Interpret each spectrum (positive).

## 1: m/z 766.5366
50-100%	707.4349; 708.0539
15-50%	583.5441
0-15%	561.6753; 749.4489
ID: The ion is C41H78NNaO8P+. This scan alone may not settle the call. Some main peaks are unassigned, so the spectrum may be mixed. Elutes at 1072 s.

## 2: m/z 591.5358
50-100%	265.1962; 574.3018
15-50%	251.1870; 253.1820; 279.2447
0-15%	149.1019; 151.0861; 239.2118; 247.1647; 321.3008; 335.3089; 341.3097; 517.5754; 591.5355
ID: Best ion formula, uncertain: C38H71O4+. This scan alone may not settle the call. Some main peaks are unassigned, so the spectrum may be mixed. Elutes at 1074 s.

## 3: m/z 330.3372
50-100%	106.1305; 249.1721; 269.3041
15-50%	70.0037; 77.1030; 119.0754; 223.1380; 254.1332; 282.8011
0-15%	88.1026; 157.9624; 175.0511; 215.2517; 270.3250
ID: Best ion formula, uncertain: C20H44NO2+. Some main peaks are unassigned, so the spectrum may be mixed. Elutes at 1076 s.

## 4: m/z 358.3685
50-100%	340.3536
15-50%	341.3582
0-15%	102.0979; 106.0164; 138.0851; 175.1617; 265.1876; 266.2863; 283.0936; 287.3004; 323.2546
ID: Best ion formula, uncertain: C22H48NO2+. Elutes at 1081 s.

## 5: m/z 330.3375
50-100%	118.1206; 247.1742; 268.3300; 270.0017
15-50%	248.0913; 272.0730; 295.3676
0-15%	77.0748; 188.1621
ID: Best ion formula, uncertain: C20H44NO2+. Some main peaks are unassigned, so the spectrum may be mixed. Elutes at 1086 s.

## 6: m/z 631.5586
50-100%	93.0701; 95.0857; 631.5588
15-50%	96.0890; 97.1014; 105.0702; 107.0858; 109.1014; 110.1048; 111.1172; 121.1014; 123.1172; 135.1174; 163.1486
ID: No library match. No formula scored well. Low-mass fragments fit 163.1486 C12H19+, 135.1174 C10H15+, 123.1172 C9H15+, 121.1014 C9H13+, 111.1172 C8H15+, 109.1014 C8H13+, 107.0858 C8H11+, 105.0702 C8H9+, 97.1014 C7H13+, 95.0857 C7H11+, 93.0701 C7H9+. Elutes at 1086 s.

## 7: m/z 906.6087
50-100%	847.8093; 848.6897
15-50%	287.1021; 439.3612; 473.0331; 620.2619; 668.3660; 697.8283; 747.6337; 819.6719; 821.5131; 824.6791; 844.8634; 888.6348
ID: Best ion formula, uncertain: C47H89NO13P+. This scan alone may not settle the call. Some main peaks are unassigned, so the spectrum may be mixed. Elutes at 1088 s.

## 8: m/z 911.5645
50-100%	282.9948; 651.5850
15-50%	629.5848 [C40H78NaO3+]
0-15%	264.9950; 443.3372; 627.3101; 669.5848 [C44H77O4+]
ID: Likely formula C47H85O13P ([M+Na]+, ion C47H85NaO13P+). This scan alone may not settle the call. Elutes at 1090 s.

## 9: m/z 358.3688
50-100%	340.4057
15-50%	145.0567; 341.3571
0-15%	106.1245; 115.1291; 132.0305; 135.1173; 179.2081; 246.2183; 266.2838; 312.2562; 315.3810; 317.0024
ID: Best ion formula, uncertain: C22H48NO2+. Some main peaks are unassigned, so the spectrum may be mixed. Elutes at 1090 s.

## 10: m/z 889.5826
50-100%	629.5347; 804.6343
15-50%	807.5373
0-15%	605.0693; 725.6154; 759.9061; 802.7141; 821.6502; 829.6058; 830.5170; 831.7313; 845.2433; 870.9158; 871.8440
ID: Best ion formula, uncertain: C47H86O13P+. This scan alone may not settle the call. Elutes at 1091 s.

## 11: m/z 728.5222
50-100%	146.9822 [C2H5NaO4P+]; 545.4556 [C33H62NaO4+ (loss of C5H14NO4P)]
15-50%	523.4737 [C33H63O4+]; 669.4486 [C35H67NaO8P+ (loss of C3H9N)]
0-15%	95.0857; 109.1015; 211.2061; 239.2376; 413.2077; 441.2390; 728.5215 [C38H76NNaO8P+ precursor]
ID: Likely formula C38H76NO8P ([M+Na]+, ion C38H76NNaO8P+). Likely class: Glycerophospholipids. Elutes at 1099 s.

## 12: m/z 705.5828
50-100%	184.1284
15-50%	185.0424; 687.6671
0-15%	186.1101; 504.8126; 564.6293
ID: Best ion formula, uncertain: C47H77O4+. This scan alone may not settle the call. Some main peaks are unassigned, so the spectrum may be mixed. Elutes at 1106 s.

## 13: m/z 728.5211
50-100%	146.9821 [C2H5NaO4P+]
15-50%	523.4728 [C33H63O4+]; 544.4982; 545.4500
0-15%	95.0857; 211.2060; 239.2376; 413.2068; 441.2375; 542.4922; 543.4948; 668.4909; 669.4405; 728.5179 [C38H76NNaO8P+ precursor]
ID: Likely formula C38H76NO8P ([M+Na]+, ion C38H76NNaO8P+). Likely class: Glycerophospholipids. Elutes at 1110 s.

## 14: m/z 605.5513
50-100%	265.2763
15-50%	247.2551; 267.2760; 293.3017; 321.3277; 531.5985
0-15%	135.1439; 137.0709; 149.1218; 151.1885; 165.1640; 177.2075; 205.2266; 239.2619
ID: Best ion formula, uncertain: C39H73O4+. This scan alone may not settle the call. Some main peaks are unassigned, so the spectrum may be mixed. Elutes at 1126 s.

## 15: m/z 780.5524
50-100%	146.9822 [C2H5NaO4P+]; 597.4871
15-50%	575.5051 [C37H67O4+]; 721.4799 [C39H71NaO8P+ (loss of C3H9N)]
0-15%	95.0858; 121.1014; 135.1171; 184.0738; 237.2221; 265.2533; 439.2232; 467.2543; 476.3153; 780.5533 [C42H80NNaO8P+ precursor]
ID: Likely formula C42H80NO8P ([M+Na]+, ion C42H80NNaO8P+). Likely class: Glycerophospholipids. Elutes at 1130 s.

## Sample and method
Source: Homo sapiens
MS platform: LTQ Orbitrap Velos
Time: 48 h
Material: cells
Treatment: viral protein orf8 plasmid
Strain: HEK293T
Dataset: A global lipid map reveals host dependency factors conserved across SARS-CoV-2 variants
